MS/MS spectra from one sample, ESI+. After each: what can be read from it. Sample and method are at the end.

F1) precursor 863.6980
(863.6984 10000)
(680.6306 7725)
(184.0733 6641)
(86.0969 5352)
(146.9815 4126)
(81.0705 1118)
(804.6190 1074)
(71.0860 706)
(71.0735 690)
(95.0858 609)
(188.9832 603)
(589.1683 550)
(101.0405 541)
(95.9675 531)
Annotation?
The ion is C49H97N2NaO6P+. Class: Sphingolipids. Estimated probability 0.93. It comes off at 987 s.

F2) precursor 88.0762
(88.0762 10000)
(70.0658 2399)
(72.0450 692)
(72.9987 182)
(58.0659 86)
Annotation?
The ion is C4H10NO+. Estimated probability 0.92. It comes off at 991 s.
Candidates, with the chance of each: Diethanolamine, OCCNCCO as [M+H-H2O]+: 0.28; 1,2-dimethylaziridin-2-ol, CN1CC1(C)O as [M+H]+: 0.05; 2-(1-Aziridinyl)ethanol, OCCN1CC1 as [M+H]+: 0.04; not listed: 0.63

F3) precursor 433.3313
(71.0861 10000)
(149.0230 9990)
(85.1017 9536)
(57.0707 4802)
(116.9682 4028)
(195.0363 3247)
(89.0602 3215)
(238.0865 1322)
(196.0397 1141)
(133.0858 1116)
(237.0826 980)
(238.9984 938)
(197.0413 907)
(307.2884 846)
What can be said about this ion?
C27H45O4+; most likely C27H44O4 as [M+H]+. No structure assigned. Estimated probability 0.83. It comes off at 991 s.

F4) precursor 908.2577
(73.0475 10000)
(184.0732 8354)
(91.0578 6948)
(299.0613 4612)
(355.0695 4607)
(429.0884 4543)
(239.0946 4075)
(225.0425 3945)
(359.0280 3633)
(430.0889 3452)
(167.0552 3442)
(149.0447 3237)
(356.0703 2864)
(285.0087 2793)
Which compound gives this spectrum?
Likely siloxane background ion. Estimated probability 0.95. It comes off at 993 s.

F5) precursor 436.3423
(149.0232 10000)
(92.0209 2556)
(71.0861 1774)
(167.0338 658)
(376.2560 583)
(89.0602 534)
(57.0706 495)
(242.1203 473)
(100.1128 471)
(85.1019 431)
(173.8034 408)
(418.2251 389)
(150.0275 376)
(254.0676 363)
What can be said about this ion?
C26H46NO4+; most likely C26H42O4 as [M+NH4]+. No structure assigned. Class: Benzene and substituted derivatives. Estimated probability 0.89. It comes off at 995 s.
Candidates for C26H42O4 [M+NH4]+, with the chance of each: Dinonyl phthalate, CCCCCCCCCOC(=O)c1ccccc1C(=O)OCCCCCCCCC: 0.11; Octyl decyl phthalate, CCCCCCCCCCOC(=O)c1ccccc1C(=O)OCCCCCCCC: 0.05; 1-O-heptyl 2-O-undecyl benzene-1,2-dicarboxylate, CCCCCCCCCCCOC(=O)c1ccccc1C(=O)OCCCCCCC: 0.04; bis(2-ethylheptyl) benzene-1,2-dicarboxylate, CCCCCC(CC)COC(=O)c1ccccc1C(=O)OCC(CC)CCCCC: 0.03; not listed: 0.77

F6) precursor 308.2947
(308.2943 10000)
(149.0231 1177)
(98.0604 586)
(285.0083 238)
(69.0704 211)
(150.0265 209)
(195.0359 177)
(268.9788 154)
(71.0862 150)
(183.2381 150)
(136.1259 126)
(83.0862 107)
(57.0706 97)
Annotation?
Tentative composition C20H38NO+. It comes off at 995 s.

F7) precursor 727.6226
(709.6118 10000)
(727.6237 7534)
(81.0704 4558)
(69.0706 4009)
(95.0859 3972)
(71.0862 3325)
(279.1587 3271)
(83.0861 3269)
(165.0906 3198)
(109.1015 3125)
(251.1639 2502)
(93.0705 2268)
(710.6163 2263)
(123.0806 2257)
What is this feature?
Small ions: 95.0859 C7H11+, 83.0861 C6H11+, 81.0704 C6H9+, 71.0862 C5H11+, 69.0706 C5H9+. It comes off at 997 s.

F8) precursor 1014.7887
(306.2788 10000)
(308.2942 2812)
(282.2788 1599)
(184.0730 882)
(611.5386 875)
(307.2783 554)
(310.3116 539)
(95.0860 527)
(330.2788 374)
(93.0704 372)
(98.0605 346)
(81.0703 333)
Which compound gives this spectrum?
Tentative composition C61H109NO8P+. It comes off at 998 s.

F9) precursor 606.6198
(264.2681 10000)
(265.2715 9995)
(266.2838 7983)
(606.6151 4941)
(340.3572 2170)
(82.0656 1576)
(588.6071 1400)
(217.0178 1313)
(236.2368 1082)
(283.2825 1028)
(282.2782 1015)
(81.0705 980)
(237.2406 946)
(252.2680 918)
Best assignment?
C40H80NO2+; most likely C40H79NO2 as [M+H]+. No structure assigned. It comes off at 999 s.

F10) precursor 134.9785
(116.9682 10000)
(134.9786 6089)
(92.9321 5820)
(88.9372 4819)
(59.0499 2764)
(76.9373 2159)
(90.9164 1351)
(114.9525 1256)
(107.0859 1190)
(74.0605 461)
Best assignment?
Likely inorganic or metal-containing ion. Estimated probability 0.80. It comes off at 1003 s.

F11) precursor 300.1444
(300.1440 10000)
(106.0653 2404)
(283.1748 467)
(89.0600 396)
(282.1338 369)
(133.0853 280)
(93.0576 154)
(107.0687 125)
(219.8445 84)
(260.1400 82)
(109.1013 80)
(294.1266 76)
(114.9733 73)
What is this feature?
Candidate ion formulas, none certain: C14H22NO6+ (score 0.90, explains 56%). If right, neutral C14H21NO6, [M+H]+. Precursor loses H2O to 282.1338. Small ions: 106.0653 C7H8N+, 89.0600 C4H9O2+. Possible markers: 89.0600 (polyethylene glycol unit). It comes off at 1003 s.

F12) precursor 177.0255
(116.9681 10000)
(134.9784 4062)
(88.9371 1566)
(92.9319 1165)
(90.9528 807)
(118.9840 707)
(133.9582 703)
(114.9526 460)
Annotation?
Likely inorganic or metal-containing ion. Estimated probability 0.80. It comes off at 1011 s.

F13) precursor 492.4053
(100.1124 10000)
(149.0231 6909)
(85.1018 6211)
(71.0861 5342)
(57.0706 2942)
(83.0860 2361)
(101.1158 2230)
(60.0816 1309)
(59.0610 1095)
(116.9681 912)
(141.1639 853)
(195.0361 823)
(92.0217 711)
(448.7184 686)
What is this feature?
Tentative composition C30H54NO4+. Class: Benzene and substituted derivatives. A better scan would help confirm this. Estimated probability 0.80. It comes off at 1020 s.

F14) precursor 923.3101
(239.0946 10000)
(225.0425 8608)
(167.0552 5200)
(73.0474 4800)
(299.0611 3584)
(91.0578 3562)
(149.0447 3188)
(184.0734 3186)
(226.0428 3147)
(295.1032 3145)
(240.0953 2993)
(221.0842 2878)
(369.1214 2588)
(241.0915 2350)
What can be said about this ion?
Small ions: 149.0447 C5H9O5+. It comes off at 1021 s.

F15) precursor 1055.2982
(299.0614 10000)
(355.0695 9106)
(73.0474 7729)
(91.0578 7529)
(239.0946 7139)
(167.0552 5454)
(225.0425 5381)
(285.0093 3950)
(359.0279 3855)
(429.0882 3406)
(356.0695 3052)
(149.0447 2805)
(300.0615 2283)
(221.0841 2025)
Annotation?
Likely siloxane background ion. Estimated probability 0.95. It comes off at 1027 s.

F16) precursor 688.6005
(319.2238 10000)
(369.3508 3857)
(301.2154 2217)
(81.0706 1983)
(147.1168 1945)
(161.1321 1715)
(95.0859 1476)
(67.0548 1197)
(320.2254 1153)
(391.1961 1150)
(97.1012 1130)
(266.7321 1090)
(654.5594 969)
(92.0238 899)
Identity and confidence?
The ion is C47H78NO2+. A better scan would help confirm this. It comes off at 1028 s.

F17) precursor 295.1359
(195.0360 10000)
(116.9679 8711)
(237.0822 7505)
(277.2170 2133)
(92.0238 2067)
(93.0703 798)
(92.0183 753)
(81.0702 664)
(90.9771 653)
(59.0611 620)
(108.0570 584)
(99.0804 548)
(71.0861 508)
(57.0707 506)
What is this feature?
Small ions: 99.0804 C6H11O+, 93.0703 C7H9+, 81.0702 C6H9+, 71.0861 C5H11+. It comes off at 1028 s.

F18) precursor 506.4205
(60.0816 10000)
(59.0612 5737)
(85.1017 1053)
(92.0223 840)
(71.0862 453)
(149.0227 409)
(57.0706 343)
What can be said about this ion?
Tentative composition C31H56NO4+. The call may need more than this one scan. Estimated probability 0.60. It comes off at 1033 s.

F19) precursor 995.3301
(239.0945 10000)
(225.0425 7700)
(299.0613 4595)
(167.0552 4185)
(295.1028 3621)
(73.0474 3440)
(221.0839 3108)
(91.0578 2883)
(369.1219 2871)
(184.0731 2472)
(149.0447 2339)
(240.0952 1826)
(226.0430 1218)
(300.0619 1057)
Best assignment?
Likely siloxane background ion. Estimated probability 0.95. It comes off at 1034 s.

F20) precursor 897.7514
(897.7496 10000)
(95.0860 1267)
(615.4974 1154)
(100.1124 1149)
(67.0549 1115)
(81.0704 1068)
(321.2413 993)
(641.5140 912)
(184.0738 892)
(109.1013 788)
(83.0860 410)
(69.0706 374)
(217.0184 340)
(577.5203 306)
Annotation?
Small ions: 109.1013 C8H13+, 100.1124 C6H14N+, 95.0860 C7H11+, 83.0860 C6H11+, 81.0704 C6H9+. It comes off at 1036 s.

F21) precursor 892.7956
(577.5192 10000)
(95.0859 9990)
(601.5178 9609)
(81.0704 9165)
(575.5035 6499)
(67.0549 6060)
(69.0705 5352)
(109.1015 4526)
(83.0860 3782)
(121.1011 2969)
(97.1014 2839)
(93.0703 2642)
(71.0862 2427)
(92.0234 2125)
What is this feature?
Tentative composition C55H106NO7+. It comes off at 1038 s.

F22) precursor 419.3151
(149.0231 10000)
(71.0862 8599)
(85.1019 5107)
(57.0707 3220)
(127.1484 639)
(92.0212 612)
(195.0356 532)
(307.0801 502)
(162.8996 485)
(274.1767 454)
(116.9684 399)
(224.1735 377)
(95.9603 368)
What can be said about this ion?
C26H43O4+; most likely C26H42O4 as [M+H]+. No structure assigned. Class: Benzene and substituted derivatives. Estimated probability 0.97. It comes off at 1038 s.
Candidates for C26H42O4 [M+H]+, with the chance of each: Diisononyl phthalate, CC(C)CCCCCCOC(=O)c1ccccc1C(=O)OCCCCCCC(C)C: 0.30; Bis(3,5,5-trimethylhexyl) phthalate, CC(CCOC(=O)c1ccccc1C(=O)OCCC(C)CC(C)(C)C)CC(C)(C)C: 0.05; bis(2,4-dimethylheptyl) benzene-1,2-dicarboxylate, CCCC(C)CC(C)COC(=O)c1ccccc1C(=O)OCC(C)CC(C)CCC: 0.03; not listed: 0.62

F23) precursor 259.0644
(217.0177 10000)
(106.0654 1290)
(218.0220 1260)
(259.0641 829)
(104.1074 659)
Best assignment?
Precursor loses C3H6 to 217.0177. Small ions: 106.0654 C7H8N+. It comes off at 1039 s.

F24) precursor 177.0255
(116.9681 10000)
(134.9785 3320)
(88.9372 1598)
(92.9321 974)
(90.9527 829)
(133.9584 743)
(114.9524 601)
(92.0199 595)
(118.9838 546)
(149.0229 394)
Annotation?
Likely inorganic or metal-containing ion. Estimated probability 0.80. It comes off at 1046 s.

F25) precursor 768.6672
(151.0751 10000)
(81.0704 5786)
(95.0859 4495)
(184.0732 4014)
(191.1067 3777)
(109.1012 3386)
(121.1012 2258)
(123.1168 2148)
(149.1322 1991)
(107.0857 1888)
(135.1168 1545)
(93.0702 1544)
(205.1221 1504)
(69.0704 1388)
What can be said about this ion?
Small ions: 123.1168 C9H15+, 121.1012 C9H13+, 109.1012 C8H13+, 95.0859 C7H11+, 81.0704 C6H9+. It comes off at 1047 s.

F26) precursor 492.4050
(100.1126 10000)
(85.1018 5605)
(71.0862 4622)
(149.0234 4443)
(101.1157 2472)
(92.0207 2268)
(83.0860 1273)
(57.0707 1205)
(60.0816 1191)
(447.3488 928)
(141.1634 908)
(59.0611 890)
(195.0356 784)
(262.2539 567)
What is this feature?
Tentative composition C30H54NO4+. The call may need more than this one scan. Estimated probability 0.68. It comes off at 1048 s.

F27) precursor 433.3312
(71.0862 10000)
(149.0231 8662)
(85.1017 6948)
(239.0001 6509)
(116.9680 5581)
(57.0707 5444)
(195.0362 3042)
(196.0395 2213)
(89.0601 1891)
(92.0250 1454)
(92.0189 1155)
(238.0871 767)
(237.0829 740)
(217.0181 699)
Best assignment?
Tentatively 1-O-decyl 2-O-(7-methyloctyl) benzene-1,2-dicarboxylate, CCCCCCCCCCOC(=O)c1ccccc1C(=O)OCCCCCCC(C)C or a related isomer (C27H44O4, [M+H]+). Estimated probability 0.51. It comes off at 1048 s.
Candidates for C27H44O4 [M+H]+, with the chance of each: 2-O-decyl 1-O-nonyl benzene-1,2-dicarboxylate, CCCCCCCCCCOC(=O)c1ccccc1C(=O)OCCCCCCCCC: 0.11; CC(C)CCCCCCCOC(=O)c1ccccc1C(=O)OCCCCCCC(C)C: 0.05; 1-O-decyl 2-O-(7-methyloctyl) benzene-1,2-dicarboxylate, CCCCCCCCCCOC(=O)c1ccccc1C(=O)OCCCCCCC(C)C: 0.04; not listed: 0.80

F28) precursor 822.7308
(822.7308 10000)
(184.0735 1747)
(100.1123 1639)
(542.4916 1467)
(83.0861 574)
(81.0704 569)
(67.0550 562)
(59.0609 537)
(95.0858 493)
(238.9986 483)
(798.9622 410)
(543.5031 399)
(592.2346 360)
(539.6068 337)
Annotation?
Small ions: 100.1123 C6H14N+, 95.0858 C7H11+, 83.0861 C6H11+, 81.0704 C6H9+, 59.0609 C2H7N2+. It comes off at 1048 s.

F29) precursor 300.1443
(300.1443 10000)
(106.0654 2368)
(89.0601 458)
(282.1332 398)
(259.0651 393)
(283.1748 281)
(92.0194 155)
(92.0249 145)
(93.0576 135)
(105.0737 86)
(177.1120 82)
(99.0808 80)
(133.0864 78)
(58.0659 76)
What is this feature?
Candidate ion formulas, none certain: C14H22NO6+ (score 0.88, explains 46%). If right, neutral C14H21NO6, [M+H]+. Small ions: 106.0654 C7H8N+, 89.0601 C4H9O2+. Possible markers: 89.0601 (polyethylene glycol unit). It comes off at 1051 s.

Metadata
Mass spectrometer: Q-Exactive MS
Study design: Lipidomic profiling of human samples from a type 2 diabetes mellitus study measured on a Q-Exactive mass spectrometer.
Run details: run type: pooled QC
Data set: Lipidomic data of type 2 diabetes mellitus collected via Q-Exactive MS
Keywords: metabolomics
Repository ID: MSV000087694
